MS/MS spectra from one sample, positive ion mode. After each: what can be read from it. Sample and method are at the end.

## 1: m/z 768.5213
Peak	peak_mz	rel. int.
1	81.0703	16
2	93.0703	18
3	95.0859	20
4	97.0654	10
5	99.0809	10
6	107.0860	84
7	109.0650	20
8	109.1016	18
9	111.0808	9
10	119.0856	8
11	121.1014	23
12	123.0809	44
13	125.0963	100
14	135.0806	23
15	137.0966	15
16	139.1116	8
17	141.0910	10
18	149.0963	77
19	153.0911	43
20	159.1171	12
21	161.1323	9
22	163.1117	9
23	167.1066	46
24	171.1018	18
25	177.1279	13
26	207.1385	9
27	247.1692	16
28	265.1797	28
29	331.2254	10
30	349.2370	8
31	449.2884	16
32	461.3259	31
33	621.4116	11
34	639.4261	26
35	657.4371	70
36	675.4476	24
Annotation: By mass alone: 171.1018 C9H15O3+, 163.1117 C11H15O+, 161.1323 C12H17+, 159.1171 C12H15+, 153.0911 C9H13O2+, 149.0963 C10H13O+, 141.0910 C8H13O2+, 139.1116 C9H15O+, 137.0966 C9H13O+, 135.0806 C9H11O+, 125.0963 C8H13O+, 123.0809 C8H11O+, 121.1014 C9H13+, 119.0856 C9H11+, 111.0808 C7H11O+, 109.1016 C8H13+, 109.0650 C7H9O+, 107.0860 C8H11+, 99.0809 C6H11O+, 97.0654 C6H9O+, 95.0859 C7H11+, 93.0703 C7H9+, 81.0703 C6H9+. Formula: undetermined. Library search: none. Observed at 15.4 min.

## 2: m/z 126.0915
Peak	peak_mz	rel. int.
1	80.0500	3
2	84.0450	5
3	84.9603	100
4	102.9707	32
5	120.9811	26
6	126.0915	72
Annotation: Ion formula C7H12NO+; adduct and structure open. Possibly formed in the source. Some main peaks are unassigned, so the spectrum may be mixed. Observed at 15.7 min.

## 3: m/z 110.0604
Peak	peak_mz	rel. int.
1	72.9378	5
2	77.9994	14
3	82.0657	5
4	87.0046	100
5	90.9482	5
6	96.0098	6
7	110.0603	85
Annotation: Best ion formula, uncertain: C6H8NO+. Some main peaks are unassigned, so the spectrum may be mixed. Observed at 15.7 min.

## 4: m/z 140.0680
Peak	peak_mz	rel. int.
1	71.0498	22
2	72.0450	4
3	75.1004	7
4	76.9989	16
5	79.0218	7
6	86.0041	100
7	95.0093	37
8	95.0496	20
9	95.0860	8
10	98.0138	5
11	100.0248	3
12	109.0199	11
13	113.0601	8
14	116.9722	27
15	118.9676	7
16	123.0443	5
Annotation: Precursor loses C2H7N to 95.0093. Formula: undetermined. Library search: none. Observed at 15.7 min.

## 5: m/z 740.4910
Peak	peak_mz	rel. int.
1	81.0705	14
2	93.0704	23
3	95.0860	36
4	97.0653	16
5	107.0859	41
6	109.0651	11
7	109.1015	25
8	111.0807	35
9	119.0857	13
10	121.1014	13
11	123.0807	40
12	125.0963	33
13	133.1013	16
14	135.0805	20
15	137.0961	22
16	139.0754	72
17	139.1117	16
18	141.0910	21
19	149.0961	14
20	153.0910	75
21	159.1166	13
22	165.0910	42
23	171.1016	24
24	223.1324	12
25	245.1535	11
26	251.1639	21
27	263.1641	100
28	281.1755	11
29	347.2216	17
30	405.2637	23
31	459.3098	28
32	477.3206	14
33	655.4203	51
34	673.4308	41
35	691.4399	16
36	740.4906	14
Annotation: C40H70NO11+; most likely C40H66O11 as [M+NH4]+. No structure assigned. Observed at 15.3 min.
Peak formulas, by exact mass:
- 81.0705 C6H9+
- 93.0704 C7H9+
- 95.0860 C7H11+
- 97.0653 C6H9O+
- 107.0859 C8H11+
- 109.0651 C7H9O+
- 109.1015 C8H13+
- 111.0807 C7H11O+
- 119.0857 C9H11+
- 121.1014 C9H13+
- 123.0807 C8H11O+
- 125.0963 C8H13O+
- 133.1013 C10H13+
- 135.0805 C9H11O+
- 137.0961 C9H13O+
- 139.0754 C8H11O2+
- 139.1117 C9H15O+
- 141.0910 C8H13O2+
- 149.0961 C10H13O+
- 153.0910 C9H13O2+
- 159.1166 C12H15+
- 165.0910 C10H13O2+
- 171.1016 C9H15O3+
- 223.1324 C13H19O3+
- 245.1535 C16H21O2+
- 251.1639 C15H23O3+
- 263.1641 C16H23O3+
- 281.1755 C16H25O4+
- 347.2216 C21H31O4+
- 405.2637 C24H37O5+
- 459.3098 C28H43O5+
- 477.3206 C28H45O6+
- 655.4203 C39H59O8+
- 673.4308 C39H61O9+
- 740.4906 C40H70NO11+ precursor

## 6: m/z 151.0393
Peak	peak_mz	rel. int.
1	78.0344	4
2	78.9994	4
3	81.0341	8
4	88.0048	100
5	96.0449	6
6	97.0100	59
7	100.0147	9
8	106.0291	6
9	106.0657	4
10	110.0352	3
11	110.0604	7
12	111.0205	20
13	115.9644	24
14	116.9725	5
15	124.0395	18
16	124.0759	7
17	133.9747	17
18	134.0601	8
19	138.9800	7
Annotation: Formula: undetermined. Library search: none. Observed at 15.6 min.

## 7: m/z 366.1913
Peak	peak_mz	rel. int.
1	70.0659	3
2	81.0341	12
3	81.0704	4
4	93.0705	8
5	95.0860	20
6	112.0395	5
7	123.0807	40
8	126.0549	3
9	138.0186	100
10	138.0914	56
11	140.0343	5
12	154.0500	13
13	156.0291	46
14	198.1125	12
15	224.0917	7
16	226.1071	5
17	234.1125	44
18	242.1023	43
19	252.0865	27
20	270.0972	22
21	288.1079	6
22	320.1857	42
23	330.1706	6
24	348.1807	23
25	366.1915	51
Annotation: [M+H]+ of C19H27NO6; a weak lead is Harzianic acid, CCCC=CC=CC(O)=C1C(=O)C(CC(O)(C(=O)O)C(C)C)N(C)C1=O or something close to it. Observed at 15.5 min.
Peak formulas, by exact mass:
- 81.0341 C5H5O+
- 81.0704 C6H9+
- 93.0705 C7H9+
- 95.0860 C7H11+
- 112.0395 C5H6NO2+
- 123.0807 C8H11O+
- 138.0186 C6H4NO3+
- 138.0914 C8H12NO+
- 140.0343 C6H6NO3+
- 154.0500 C7H8NO3+
- 156.0291 C6H6NO4+
- 198.1125 C10H16NO3+
- 224.0917 C11H14NO4+
- 226.1071 C11H16NO4+
- 234.1125 C13H16NO3+
- 242.1023 C11H16NO5+
- 252.0865 C12H14NO5+
- 270.0972 C12H16NO6+
- 320.1857 C18H26NO4+
- 330.1706 C19H24NO4+
- 348.1807 C19H26NO5+
- 366.1915 C19H28NO6+ precursor
Ranked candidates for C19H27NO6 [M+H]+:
- Harzianic acid, CCCC=CC=CC(O)=C1C(=O)C(CC(O)(C(=O)O)C(C)C)N(C)C1=O 0.41
- not listed 0.59

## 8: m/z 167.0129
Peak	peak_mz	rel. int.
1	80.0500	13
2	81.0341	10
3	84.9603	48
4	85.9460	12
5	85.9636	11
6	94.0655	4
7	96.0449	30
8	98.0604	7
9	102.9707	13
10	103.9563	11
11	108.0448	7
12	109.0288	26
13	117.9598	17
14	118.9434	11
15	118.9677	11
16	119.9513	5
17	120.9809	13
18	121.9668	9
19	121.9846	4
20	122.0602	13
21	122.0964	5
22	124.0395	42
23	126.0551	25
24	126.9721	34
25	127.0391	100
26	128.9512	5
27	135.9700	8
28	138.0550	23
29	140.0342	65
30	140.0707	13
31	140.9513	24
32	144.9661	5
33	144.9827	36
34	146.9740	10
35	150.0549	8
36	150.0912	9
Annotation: Formula: undetermined. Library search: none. Observed at 15.6 min.

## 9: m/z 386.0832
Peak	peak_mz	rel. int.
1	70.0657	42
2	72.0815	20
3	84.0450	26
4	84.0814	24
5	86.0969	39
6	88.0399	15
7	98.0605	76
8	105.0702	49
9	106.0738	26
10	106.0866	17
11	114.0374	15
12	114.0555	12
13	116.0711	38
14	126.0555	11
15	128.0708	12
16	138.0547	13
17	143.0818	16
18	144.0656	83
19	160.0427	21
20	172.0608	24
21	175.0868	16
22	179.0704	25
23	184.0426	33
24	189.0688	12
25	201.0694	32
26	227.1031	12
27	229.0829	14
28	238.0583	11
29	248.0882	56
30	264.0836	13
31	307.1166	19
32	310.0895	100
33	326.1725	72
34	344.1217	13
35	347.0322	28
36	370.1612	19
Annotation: By mass alone: 172.0608 C7H10NO4+, 144.0656 C6H10NO3+, 143.0818 C6H11N2O2+, 138.0547 C7H8NO2+, 128.0708 C6H10NO2+, 126.0555 C6H8NO2+, 116.0711 C5H10NO2+, 114.0555 C5H8NO2+, 106.0866 C4H12NO2+, 105.0702 C8H9+, 98.0605 C5H8NO+, 86.0969 C5H12N+, 70.0657 C4H8N+. Often a marker: 86.0969 (leucine or isoleucine immonium), 70.0657 (proline immonium); isomers are possible. Formula: undetermined. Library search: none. Observed at 15.6 min.

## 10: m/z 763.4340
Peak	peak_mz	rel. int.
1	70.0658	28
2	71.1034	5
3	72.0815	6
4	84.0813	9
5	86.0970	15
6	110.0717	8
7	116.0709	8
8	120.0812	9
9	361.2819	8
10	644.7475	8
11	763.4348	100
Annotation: By mass alone: 120.0812 C8H10N+, 116.0709 C5H10NO2+, 110.0717 C5H8N3+, 84.0813 C5H10N+. Often a marker: 120.0812 (phenylalanine immonium), 110.0717 (histidine immonium), 84.0813 (lysine or pipecolate immonium); isomers are possible. Formula: undetermined. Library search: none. Observed at 15.5 min.

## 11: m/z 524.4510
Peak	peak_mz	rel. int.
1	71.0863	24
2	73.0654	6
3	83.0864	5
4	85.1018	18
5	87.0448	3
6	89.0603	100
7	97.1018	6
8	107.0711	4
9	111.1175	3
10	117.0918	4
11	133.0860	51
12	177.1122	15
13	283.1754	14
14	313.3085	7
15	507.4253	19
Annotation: [M+NH4]+ of C28H58O7; a weak lead is CCCCCCCCCCCCCCCCOCCOCCOCCOCCOCCOCCO or something close to it. Class: Organooxygen compounds. Observed at 15.2 min.
Peak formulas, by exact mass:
- 71.0863 C5H11+
- 73.0654 C4H9O+
- 83.0864 C6H11+
- 85.1018 C6H13+
- 97.1018 C7H13+
- 283.1754 C12H27O7+
- 507.4253 C28H59O7+
Ranked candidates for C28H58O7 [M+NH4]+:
- CCCCCCCCCCCCCCCCOCCOCCOCCOCCOCCOCCO 0.56
- not listed 0.44

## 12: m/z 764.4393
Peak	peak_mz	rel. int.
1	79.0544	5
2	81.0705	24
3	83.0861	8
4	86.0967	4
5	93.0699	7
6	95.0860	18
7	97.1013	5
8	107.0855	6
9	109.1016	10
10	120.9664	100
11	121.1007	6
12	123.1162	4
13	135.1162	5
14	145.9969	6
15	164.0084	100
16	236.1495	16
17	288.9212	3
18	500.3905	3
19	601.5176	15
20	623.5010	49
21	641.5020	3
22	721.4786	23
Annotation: By mass alone: 109.1016 C8H13+, 107.0855 C8H11+, 95.0860 C7H11+, 93.0699 C7H9+, 79.0544 C6H7+. Formula: undetermined. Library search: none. Observed at 15.5 min.

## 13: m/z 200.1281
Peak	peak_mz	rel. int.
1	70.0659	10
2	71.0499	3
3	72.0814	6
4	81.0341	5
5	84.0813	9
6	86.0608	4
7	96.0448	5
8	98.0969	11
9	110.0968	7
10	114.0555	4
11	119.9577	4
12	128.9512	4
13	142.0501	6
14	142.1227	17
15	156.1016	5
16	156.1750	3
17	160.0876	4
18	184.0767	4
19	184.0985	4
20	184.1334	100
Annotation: Ion formula C10H18NO3+; adduct and structure open. Observed at 15.6 min.

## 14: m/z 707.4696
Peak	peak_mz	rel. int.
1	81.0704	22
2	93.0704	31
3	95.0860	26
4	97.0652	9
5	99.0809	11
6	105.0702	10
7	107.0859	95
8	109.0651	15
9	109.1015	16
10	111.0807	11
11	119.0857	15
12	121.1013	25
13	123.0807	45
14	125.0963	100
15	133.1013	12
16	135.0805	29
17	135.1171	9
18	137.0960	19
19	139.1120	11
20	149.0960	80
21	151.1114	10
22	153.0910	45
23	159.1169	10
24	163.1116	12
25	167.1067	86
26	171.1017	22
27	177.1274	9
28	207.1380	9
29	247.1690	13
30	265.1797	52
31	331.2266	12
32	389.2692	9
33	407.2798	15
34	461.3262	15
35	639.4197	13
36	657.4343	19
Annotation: Ion formula C40H67O10+; adduct and structure open. Observed at 15.4 min.
Peak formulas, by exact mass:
- 81.0704 C6H9+
- 93.0704 C7H9+
- 95.0860 C7H11+
- 97.0652 C6H9O+
- 99.0809 C6H11O+
- 105.0702 C8H9+
- 107.0859 C8H11+
- 109.0651 C7H9O+
- 109.1015 C8H13+
- 111.0807 C7H11O+
- 119.0857 C9H11+
- 121.1013 C9H13+
- 123.0807 C8H11O+
- 125.0963 C8H13O+
- 133.1013 C10H13+
- 135.0805 C9H11O+
- 135.1171 C10H15+
- 137.0960 C9H13O+
- 139.1120 C9H15O+
- 149.0960 C10H13O+
- 151.1114 C10H15O+
- 153.0910 C9H13O2+
- 159.1169 C12H15+
- 163.1116 C11H15O+
- 167.1067 C10H15O2+
- 171.1017 C9H15O3+
- 177.1274 C12H17O+
- 207.1380 C13H19O2+
- 247.1690 C16H23O2+
- 265.1797 C16H25O3+
- 331.2266 C21H31O3+
- 389.2692 C24H37O4+
- 407.2798 C24H39O5+
- 461.3262 C28H45O5+
Ranked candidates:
- Nigericin, COC1CC(CC2CCC(C)C(C(C)C(=O)O)O2)OC2(OC(C)(C3CCC(C)(C4OC(C5OC(O)(CO)C(C)CC5C)CC4C)O3)CC2C)C1C as [M+H-H2O]+ 0.30
- COC1CC(CC2CCC(C)C(C(C)C(=O)O)O2)OC2(OC(C)(C3CCC(C)(C4OC(C5OC(C=O)C(C)CC5C)CC4C)O3)CC2C)C1C as [M+H]+ 0.14
- Abierixin, COC1CC(CC(O)CCC(C)C=C(C)C(=O)O)OC2(OC(C)(C3CCC(C)(C4OC(C5OC(O)(CO)C(C)CC5C)CC4C)O3)CC2C)C1C as [M+H-H2O]+ 0.05
- not listed 0.51

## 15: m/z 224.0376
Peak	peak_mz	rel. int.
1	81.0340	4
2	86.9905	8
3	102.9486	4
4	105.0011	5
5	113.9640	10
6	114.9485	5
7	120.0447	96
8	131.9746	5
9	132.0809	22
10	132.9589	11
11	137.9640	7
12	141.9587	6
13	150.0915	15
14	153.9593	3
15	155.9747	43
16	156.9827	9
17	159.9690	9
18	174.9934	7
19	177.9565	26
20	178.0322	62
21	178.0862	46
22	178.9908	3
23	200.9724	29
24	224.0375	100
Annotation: [M+H]+ of C10H9NO3S; best candidate, uncertain: Dihydroaeruginoic acid, O=C(O)C1CSC(c2ccccc2O)=N1. Class: Carboxylic acids and derivatives. Observed at 15.5 min.
Peak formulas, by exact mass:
- 81.0340 C5H5O+
- 86.9905 C3H3OS+
- 105.0011 C3H5O2S+
- 113.9640 C3NO2S+
- 120.0447 C7H6NO+
- 131.9746 C3H2NO3S+
- 132.0809 C9H10N+
- 141.9587 C4NO3S+
- 178.0322 C9H8NOS+
- 224.0375 C10H10NO3S+ precursor
Ranked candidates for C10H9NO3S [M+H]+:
- Dihydroaeruginoic acid, O=C(O)C1CSC(c2ccccc2O)=N1 0.65
- O=C(O)C1CN=C(c2ccc(O)cc2)S1 0.04
- O=C(O)C1CN=C(c2ccccc2O)S1 0.03
- not listed 0.28

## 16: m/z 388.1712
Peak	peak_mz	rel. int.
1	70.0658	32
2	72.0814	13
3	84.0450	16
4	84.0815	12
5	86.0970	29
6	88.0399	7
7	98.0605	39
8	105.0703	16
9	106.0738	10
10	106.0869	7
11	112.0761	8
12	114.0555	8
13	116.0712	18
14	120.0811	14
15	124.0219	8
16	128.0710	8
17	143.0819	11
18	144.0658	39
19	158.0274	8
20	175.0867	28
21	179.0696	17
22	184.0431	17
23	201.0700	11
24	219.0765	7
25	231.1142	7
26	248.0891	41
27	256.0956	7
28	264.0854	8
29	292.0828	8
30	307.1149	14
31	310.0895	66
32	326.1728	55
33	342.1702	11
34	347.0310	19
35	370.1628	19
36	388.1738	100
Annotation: Best ion formula, uncertain: C19H27NNaO6+. Observed at 15.6 min.
Peak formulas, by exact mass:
- 70.0658 C4H8N+
- 72.0814 C4H10N+
- 84.0450 C4H6NO+
- 84.0815 C5H10N+
- 86.0970 C5H12N+
- 88.0399 C3H6NO2+
- 98.0605 C5H8NO+
- 105.0703 C8H9+
- 106.0869 C4H12NO2+
- 112.0761 C6H10NO+
- 114.0555 C5H8NO2+
- 116.0712 C5H10NO2+
- 120.0811 C8H10N+
- 128.0710 C6H10NO2+
- 144.0658 C6H10NO3+
- 179.0696 C10H11O3+
- 201.0700 C16H9+
- 248.0891 C11H15NNaO4+
- 256.0956 C13H15NNaO3+
- 264.0854 C11H15NNaO5+
- 307.1149 C14H20NaO6+
- 326.1728 C18H25NNaO3+
- 370.1628 C19H25NNaO5+
- 388.1738 C19H27NNaO6+ precursor
Ranked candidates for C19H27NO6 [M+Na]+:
- Harzianic acid, CCCC=CC=CC(O)=C1C(=O)C(CC(O)(C(=O)O)C(C)C)N(C)C1=O 0.24
- CCCC=CC=CC(O)=C1C(=O)NC(CC(O)(C(=O)O)C(C)CC)C1=O (in silico) 0.04
- not listed 0.72

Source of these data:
Species: Streptomyces clavuligerus
This injection: genotype: wild type; strain: ATCC 27064
Data set: Streptomyces clavuligerus Lab
